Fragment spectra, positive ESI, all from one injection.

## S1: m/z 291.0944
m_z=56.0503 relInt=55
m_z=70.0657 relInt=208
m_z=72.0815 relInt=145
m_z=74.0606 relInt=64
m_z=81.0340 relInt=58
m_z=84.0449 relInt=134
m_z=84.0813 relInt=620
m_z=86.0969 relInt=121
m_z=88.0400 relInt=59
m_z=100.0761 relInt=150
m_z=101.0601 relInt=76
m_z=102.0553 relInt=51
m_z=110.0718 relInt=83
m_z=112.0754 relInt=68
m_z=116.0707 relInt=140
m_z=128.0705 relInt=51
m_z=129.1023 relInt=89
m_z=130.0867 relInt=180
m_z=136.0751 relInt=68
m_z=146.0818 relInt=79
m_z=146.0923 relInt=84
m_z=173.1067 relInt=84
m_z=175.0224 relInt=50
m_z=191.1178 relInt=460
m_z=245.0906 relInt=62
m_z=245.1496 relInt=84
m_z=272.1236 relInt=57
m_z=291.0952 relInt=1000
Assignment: Ion formula probably C12H16N2NaO5+. Another ion of the same compound would help confirm this. Eluted at 0.5 min.

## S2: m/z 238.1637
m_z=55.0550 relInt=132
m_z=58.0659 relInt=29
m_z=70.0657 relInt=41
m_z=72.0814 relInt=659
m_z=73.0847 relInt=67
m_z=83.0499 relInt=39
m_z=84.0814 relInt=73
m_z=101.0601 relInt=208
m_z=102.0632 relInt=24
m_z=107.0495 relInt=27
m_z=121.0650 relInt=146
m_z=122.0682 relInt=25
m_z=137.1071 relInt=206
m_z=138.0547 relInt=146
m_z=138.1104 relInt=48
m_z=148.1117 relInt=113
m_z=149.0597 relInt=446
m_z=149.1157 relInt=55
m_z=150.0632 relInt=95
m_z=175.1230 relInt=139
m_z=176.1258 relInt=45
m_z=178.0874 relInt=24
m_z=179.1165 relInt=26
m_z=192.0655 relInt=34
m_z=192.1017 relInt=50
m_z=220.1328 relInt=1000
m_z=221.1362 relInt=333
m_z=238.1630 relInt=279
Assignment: The ion is C13H21N2O2+. The selected precursor is its M+1 isotope peak. Eluted at 0.7 min.

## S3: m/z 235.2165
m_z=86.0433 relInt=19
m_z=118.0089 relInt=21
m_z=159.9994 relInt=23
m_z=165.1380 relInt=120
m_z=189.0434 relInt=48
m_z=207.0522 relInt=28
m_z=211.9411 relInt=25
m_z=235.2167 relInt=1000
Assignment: C15H27N2+; most likely C15H26N2 as [M+H]+. No structure assigned. Eluted at 4.4 min.

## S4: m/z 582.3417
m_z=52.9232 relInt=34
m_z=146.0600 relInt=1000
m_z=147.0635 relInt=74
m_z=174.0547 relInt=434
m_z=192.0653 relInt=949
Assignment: Ion formula probably C34H48NO7+. Eluted at 5.5 min.

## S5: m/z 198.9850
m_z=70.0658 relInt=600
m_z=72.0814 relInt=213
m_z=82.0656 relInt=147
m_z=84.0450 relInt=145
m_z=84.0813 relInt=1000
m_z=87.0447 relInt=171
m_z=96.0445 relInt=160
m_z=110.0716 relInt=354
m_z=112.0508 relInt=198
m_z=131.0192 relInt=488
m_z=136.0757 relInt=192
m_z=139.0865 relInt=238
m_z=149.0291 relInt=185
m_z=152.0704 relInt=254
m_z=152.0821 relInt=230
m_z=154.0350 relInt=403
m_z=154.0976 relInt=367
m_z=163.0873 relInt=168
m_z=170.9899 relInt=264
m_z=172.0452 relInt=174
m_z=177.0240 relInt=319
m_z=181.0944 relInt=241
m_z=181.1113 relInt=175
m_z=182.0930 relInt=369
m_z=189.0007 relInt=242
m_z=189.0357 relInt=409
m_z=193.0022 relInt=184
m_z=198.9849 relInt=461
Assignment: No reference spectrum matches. Formula: undetermined. Losses from the precursor: CO to 170.9899. Eluted at 0.3 min.

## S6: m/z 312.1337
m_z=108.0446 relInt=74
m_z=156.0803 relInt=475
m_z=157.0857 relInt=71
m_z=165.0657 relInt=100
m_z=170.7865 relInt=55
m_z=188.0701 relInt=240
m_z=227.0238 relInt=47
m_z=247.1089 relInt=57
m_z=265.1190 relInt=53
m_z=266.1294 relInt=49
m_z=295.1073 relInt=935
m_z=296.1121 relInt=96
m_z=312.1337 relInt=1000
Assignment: C17H18N3O3+; most likely C17H17N3O3 as [M+H]+. No structure assigned. Eluted at 3.7 min.

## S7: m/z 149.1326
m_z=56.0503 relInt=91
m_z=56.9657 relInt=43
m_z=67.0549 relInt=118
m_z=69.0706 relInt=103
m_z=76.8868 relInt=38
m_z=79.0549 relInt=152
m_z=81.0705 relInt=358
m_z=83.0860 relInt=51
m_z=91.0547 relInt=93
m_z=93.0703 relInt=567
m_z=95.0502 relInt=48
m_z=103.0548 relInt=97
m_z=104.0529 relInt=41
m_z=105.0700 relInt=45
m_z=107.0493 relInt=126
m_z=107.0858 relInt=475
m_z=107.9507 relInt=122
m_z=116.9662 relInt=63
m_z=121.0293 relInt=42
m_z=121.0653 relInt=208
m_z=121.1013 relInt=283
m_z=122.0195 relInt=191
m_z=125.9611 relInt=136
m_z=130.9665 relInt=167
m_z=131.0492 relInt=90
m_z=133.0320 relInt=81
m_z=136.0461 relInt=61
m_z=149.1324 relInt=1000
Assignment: C11H17+; most likely C11H18O as [M+H-H2O]+. No structure assigned. This scan alone may not settle the call. Eluted at 2.7 min.

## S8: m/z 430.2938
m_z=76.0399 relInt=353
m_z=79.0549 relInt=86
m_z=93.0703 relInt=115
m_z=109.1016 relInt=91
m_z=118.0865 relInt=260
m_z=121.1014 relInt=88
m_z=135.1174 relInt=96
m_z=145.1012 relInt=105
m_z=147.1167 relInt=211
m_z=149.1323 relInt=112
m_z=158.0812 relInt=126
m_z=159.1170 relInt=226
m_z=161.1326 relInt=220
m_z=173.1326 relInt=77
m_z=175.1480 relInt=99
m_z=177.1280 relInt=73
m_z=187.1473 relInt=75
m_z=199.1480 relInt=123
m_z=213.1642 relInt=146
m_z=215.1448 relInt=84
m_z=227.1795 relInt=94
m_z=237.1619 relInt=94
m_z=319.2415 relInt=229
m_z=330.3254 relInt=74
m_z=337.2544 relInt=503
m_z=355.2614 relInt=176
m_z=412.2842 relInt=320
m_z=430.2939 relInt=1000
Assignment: [M+H-2H2O]+ of C26H43NO6, probably glycohyocholic acid, CC(CCC(=O)NCC(=O)O)C1CCC2C3C(O)C(O)C4CC(O)CCC4(C)C3CCC12C. Eluted at 4.1 min.
Structure candidates for C26H43NO6 [M+H-2H2O]+, most likely first: glycohyocholic acid, CC(CCC(=O)NCC(=O)O)C1CCC2C3C(O)C(O)C4CC(O)CCC4(C)C3CCC12C 0.83; something else 0.17

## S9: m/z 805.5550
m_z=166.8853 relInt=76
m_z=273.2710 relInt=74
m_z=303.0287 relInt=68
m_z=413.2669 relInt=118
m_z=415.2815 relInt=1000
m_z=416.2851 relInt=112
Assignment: Ion formula probably C48H78NaO8+. Eluted at 5.4 min.
Structure candidates for C48H78O8 [M+Na]+, most likely first: CC(CCC(=O)OC1CCC2(C)C(C1)CC(O)C1C2CC(O)C2(C)C(C(C)CCC(=O)O)CCC12)C1CCC2C3CCC4CC(O)CCC4(C)C3CC(O)C12C 0.13; CC(CCC(=O)OC1CCC2(C)C(C1)CC(O)C1C2CC(O)C2(C)C(C(C)CCC(=O)O)CCC12)C1CCC2C3C(O)CC4CC(O)CCC4(C)C3CCC12C 0.11; something else 0.76

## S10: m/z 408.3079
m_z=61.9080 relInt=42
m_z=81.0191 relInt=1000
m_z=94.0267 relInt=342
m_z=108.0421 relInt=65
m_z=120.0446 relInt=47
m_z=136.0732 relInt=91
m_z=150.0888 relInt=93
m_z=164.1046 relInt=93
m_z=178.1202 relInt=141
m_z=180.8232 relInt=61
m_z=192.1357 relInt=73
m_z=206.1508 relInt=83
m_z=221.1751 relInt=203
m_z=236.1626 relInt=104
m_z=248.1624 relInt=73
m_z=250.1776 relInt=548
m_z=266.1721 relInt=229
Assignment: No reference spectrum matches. Tentative formulas, best first: C22H43NNaO4+ 0.08. Eluted at 8.2 min.

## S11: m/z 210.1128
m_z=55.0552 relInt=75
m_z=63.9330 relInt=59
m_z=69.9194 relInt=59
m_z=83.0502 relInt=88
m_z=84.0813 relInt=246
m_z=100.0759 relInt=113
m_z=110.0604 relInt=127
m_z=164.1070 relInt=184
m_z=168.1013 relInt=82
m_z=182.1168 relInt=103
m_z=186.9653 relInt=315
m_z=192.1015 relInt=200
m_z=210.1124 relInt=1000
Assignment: Ion formula probably C11H16NO3+. Eluted at 2.1 min.

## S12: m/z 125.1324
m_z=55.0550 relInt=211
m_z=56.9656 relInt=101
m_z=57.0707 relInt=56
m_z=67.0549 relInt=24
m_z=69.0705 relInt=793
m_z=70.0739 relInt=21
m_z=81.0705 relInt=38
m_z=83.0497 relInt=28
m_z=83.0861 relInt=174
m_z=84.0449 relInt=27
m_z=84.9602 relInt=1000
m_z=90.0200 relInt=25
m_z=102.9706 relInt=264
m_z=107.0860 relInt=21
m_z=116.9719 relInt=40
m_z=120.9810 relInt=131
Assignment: The ion is C9H17+. Eluted at 6.5 min.

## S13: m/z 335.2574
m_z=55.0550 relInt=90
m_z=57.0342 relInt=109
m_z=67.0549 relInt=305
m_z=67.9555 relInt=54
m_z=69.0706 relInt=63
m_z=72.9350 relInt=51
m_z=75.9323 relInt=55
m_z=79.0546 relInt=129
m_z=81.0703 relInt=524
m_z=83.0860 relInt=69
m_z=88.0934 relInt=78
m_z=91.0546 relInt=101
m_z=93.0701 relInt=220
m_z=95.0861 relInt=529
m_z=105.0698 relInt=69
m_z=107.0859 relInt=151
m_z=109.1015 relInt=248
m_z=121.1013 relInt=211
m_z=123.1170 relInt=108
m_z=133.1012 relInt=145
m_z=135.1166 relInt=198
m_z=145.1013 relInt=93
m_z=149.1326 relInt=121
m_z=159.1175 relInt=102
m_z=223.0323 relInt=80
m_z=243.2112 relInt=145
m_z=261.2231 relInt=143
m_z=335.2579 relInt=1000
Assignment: A weak lead: MG 18:3, C21H36O4, [M+H-H2O]+. Eluted at 6.9 min.

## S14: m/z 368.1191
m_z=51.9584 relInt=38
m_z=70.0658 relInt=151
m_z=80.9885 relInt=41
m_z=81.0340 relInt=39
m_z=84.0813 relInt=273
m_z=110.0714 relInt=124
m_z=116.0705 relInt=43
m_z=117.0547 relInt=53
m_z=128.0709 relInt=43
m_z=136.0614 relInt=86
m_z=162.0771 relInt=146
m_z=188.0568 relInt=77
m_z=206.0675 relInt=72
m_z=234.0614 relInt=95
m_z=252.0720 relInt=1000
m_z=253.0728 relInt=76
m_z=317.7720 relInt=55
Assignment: C14H18N5O7+; most likely C14H17N5O7 as [M+H]+. No structure assigned. Eluted at 0.7 min.

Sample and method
Source: Rattus norvegicus
Acquired on: Q Exactive
Preparation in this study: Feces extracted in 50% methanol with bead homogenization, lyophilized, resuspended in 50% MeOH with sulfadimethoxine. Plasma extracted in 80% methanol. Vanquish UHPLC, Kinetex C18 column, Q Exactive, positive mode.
Treatment: prebiotic diet (GOS and polydextrose)
Extract: methanol-water methanol-water (1:1)
Strain: Sprague Dawley
Latitude and longitude as deposited: 42.06 N, 87.67 W
Material: feces
Time: time point 1
Method: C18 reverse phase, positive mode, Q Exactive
Dataset: ONR Primary - Stool and Plasma
